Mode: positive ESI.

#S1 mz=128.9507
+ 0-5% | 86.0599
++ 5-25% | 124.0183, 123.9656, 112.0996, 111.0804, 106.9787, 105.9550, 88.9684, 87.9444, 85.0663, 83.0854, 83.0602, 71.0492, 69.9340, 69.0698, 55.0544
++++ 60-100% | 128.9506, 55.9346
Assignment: Reads as iron adduct ion (FeC2H3NO2+). RT = 2.7 min

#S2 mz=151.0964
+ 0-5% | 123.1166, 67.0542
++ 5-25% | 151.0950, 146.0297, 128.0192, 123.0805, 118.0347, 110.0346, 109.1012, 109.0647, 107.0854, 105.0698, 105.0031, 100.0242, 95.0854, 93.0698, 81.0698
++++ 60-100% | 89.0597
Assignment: [M+H]+ of C6H14O4; best candidate, uncertain: Triethylene glycol, OCCOCCOCCO. Likely class: Organooxygen compounds. RT = 2.7 min.
Fragment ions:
  67.0542: C5H7+ (loss of CH8O4)
  89.0597: C4H9O2+ (loss of C2H6O2)
  151.0950: precursor
Candidates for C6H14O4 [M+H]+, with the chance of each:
  0.65 Triethylene glycol, OCCOCCOCCO
  0.35 something else

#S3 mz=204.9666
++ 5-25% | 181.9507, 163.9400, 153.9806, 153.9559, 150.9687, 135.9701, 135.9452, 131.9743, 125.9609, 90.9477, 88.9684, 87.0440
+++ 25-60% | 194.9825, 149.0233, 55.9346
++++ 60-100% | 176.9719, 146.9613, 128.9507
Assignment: Reads as inorganic or metal-containing ion. RT = 2.7 min

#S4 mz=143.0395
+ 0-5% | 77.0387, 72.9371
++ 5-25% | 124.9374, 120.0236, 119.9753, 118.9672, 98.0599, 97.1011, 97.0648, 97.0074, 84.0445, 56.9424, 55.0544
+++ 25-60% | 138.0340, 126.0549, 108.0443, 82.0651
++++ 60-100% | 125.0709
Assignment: By mass alone: 98.0599 C5H8NO+, 97.0648 C6H9O+, 84.0445 C4H6NO+, 82.0651 C5H8N+. Often a marker: 84.0445 (glutamate or glutamine fragment); isomers are possible. No formula scored well. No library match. RT = 2.7 min

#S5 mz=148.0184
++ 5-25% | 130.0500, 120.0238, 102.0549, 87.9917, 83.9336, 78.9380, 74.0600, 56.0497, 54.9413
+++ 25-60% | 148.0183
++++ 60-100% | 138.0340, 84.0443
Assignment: By mass alone: 56.0497 C3H6N+. No formula scored well. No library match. RT = 2.7 min

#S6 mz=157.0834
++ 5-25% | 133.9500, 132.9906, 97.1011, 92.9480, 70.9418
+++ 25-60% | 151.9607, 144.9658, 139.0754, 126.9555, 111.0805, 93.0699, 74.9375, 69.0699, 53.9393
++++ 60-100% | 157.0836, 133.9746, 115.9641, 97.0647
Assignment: Ion formula C6H14NaO3+; adduct and structure open. This ion alone may not settle the call. Much of the strong signal is not assigned to this ion. RT = 2.7 min

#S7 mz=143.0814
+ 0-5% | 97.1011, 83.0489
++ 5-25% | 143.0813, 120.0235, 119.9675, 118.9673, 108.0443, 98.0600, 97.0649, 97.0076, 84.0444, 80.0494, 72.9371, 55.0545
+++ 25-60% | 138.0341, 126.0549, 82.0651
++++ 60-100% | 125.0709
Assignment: Ion C6H11N2O2+, likely [M+H]+ of C6H10N2O2; structure open. RT = 2.7 min.
Fragment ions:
  55.0545: C4H7+ (loss of C2H4N2O2)
  80.0494: C5H6N+ (loss of CH5NO2)
  82.0651: C5H8N+ (loss of CH3NO2)
  83.0489: C5H7O+ (loss of CH4N2O)
  84.0444: C4H6NO+ (loss of C2H5NO)
  98.0600: C5H8NO+ (loss of CH3NO)
  108.0443: C6H6NO+ (loss of H2O + NH3)
  125.0709: C6H9N2O+ (loss of H2O)
  126.0549: C6H8NO2+ (loss of NH3)
  143.0813: precursor

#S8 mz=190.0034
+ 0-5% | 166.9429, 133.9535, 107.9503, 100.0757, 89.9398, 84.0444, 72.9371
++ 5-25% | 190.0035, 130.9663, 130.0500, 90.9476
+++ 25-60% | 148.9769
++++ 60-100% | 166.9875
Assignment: Reads as inorganic or metal-containing ion. RT = 2.7 min

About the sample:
Species: Komagataella phaffii
Acquired on: Q Exactive HF
Study design: Untargeted LC-MS/MS metabolomics of the yeast Komagataella phaffii measured in positive ion mode on a reverse phase column. The runs are three replicate injections with no treatment groups.
Method: reverse phase, positive mode, DDA, Q Exactive HF
Project: Komagataella phaffii metabolites RP ACN
